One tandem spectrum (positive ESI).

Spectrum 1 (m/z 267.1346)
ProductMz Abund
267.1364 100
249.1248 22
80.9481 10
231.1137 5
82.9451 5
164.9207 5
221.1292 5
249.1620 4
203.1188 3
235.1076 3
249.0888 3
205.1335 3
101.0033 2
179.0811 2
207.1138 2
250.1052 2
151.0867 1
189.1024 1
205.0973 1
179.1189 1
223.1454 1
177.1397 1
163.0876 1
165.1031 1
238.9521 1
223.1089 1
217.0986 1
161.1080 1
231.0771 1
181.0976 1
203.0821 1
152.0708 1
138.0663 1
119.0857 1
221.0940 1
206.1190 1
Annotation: Losses from the precursor: H2O to 249.1248, 2 H2O to 231.1137, CH2O2 to 221.1292, CH2O2 + H2O to 203.1188. Fragments with one fitting formula: 151.0867 C8H11N2O+. No confident formula. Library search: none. RT = 0.7 min

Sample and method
Source given for the study: environmental samples
Instrument: Q Exactive
Study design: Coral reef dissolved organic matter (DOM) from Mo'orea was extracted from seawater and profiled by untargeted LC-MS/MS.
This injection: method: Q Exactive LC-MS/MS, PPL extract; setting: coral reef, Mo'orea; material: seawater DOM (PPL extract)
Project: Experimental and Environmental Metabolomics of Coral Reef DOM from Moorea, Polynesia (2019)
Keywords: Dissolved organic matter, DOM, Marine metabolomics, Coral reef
